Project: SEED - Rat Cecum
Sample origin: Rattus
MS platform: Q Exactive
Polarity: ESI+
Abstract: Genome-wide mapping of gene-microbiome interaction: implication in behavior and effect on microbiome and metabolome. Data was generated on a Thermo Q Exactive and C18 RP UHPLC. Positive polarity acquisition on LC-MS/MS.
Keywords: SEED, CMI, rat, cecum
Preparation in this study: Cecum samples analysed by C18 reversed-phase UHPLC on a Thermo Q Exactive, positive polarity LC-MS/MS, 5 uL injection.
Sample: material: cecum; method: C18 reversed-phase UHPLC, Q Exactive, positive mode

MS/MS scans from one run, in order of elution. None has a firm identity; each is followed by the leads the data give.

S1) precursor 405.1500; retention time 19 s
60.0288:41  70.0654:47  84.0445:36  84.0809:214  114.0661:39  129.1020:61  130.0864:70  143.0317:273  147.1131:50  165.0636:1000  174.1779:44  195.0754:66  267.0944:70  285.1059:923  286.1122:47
Small ions: 147.1131 C6H15N2O2+, 130.0864 C6H12NO2+, 129.1020 C6H13N2O+, 84.0809 C5H10N+. No formula scored well. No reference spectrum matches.

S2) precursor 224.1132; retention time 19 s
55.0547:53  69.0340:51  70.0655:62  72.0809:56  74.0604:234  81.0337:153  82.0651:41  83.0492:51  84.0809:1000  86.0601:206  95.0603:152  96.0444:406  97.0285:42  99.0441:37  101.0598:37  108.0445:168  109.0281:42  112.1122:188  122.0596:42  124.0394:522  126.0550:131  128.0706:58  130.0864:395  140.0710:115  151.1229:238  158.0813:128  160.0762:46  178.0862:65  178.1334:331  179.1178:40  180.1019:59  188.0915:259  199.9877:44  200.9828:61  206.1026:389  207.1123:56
Tentative composition C8H18NO6+.
Peaks: 55.0547 C4H7+ (C4H11NO6 lost); 69.0340 C4H5O+ (C4H13NO5 lost); 70.0655 C4H8N+ (C4H10O6 lost); 72.0809 C4H10N+ (C4H8O6 lost); 74.0604 C3H8NO+ (C5H10O5 lost); 81.0337 C5H5O+ (C3H13NO5 lost); 82.0651 C5H8N+ (C3H10O6 lost); 83.0492 C5H7O+ (C3H11NO5 lost); 84.0809 C5H10N+ (C3H8O6 lost); 86.0601 C4H8NO+ (C4H10O5 lost); 96.0444 C5H6NO+ (C3H12O5 lost); 97.0285 C5H5O2+ (C3H13NO4 lost); 108.0445 C6H6NO+ (C2H12O5 lost); 109.0281 C6H5O2+ (C2H13NO4 lost); 112.1122 C7H14N+ (CH4O6 lost); 122.0596 C7H8NO+ (CH10O5 lost); 124.0394 C6H6NO2+ (C2H12O4 lost); 126.0550 C6H8NO2+ (C2H10O4 lost); 128.0706 C6H10NO2+ (C2H8O4 lost); 130.0864 C6H12NO2+ (C2H6O4 lost); 140.0710 C7H10NO2+ (CH8O4 lost); 158.0813 C7H12NO3+ (CH6O3 lost); 188.0915 C8H14NO4+ (2 H2O lost); 206.1026 C8H16NO5+ (H2O lost)
Candidates for C8H17NO6 [M+H]+, with the chance of each: N-(1,3,4,5,6-pentahydroxyhexan-2-yl)acetamide, CC(=O)NC(CO)C(O)C(O)C(O)CO (0.34); not listed (0.66)

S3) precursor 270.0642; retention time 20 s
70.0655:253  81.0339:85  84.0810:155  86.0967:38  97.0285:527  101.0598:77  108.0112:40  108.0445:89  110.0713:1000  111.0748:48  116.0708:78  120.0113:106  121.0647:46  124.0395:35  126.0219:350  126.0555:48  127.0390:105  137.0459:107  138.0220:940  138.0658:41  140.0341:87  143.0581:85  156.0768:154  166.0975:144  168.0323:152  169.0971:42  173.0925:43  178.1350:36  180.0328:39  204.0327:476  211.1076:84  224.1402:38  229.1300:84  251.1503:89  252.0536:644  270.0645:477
Mass differences fit H2O to 252.0536, C5H8O4 to 138.0220. Small ions: 166.0975 C8H12N3O+, 156.0768 C6H10N3O2+, 140.0341 C6H6NO3+, 137.0459 C5H5N4O+, 127.0390 C6H7O3+, 116.0708 C5H10NO2+, 110.0713 C5H8N3+, 108.0445 C6H6NO+, 101.0598 C5H9O2+, 97.0285 C5H5O2+, 84.0810 C5H10N+, 81.0339 C5H5O+, 70.0655 C4H8N+. No formula scored well. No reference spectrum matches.

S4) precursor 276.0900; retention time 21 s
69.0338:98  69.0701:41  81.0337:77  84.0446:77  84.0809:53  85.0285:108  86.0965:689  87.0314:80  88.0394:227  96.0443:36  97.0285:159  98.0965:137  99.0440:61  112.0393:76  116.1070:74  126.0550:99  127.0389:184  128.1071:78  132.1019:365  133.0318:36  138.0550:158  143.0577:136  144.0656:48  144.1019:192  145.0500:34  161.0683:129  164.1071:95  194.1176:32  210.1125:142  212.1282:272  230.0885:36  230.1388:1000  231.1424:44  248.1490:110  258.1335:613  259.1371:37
Small ions: 164.1071 C10H14NO+, 144.1019 C7H14NO2+, 138.0550 C7H8NO2+, 132.1019 C6H14NO2+, 128.1071 C7H14NO+, 127.0389 C6H7O3+, 126.0550 C6H8NO2+, 116.1070 C6H14NO+, 112.0393 C5H6NO2+, 99.0440 C5H7O2+, 98.0965 C6H12N+, 97.0285 C5H5O2+, 88.0394 C3H6NO2+, 86.0965 C5H12N+, 85.0285 C4H5O2+, 84.0809 C5H10N+, 84.0446 C4H6NO+, 81.0337 C5H5O+, 69.0338 C4H5O+. No formula scored well. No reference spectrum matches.

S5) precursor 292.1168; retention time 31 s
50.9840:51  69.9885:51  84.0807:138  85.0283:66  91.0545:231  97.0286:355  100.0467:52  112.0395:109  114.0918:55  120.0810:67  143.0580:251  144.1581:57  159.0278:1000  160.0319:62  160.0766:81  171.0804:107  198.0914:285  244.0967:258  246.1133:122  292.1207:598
Small ions: 120.0810 C8H10N+, 114.0918 C6H12NO+, 112.0395 C5H6NO2+, 97.0286 C5H5O2+, 91.0545 C7H7+, 85.0283 C4H5O2+, 84.0807 C5H10N+. No formula scored well. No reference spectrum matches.

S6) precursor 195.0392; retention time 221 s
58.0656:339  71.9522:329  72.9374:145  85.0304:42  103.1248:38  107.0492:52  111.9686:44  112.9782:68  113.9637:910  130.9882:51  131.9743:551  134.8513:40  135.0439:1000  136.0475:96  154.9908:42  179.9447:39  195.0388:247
No formula scored well. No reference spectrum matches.

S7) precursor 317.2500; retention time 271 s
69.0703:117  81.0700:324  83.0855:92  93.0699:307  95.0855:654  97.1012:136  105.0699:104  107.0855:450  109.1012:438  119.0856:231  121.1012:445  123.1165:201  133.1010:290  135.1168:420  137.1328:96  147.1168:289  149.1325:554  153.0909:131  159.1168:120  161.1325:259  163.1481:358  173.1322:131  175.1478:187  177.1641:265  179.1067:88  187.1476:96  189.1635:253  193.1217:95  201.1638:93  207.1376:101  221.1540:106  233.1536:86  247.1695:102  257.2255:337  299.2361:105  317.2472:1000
Small ions: 109.1012 C8H13+, 107.0855 C8H11+, 105.0699 C8H9+, 97.1012 C7H13+, 95.0855 C7H11+, 93.0699 C7H9+, 83.0855 C6H11+, 81.0700 C6H9+, 69.0703 C5H9+. Candidate ion formulas, none certain: C18H37O2S+ 0.10. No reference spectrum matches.

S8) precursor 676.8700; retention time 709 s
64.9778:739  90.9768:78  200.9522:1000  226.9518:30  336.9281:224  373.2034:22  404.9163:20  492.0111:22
Reads as inorganic or metal-containing ion.
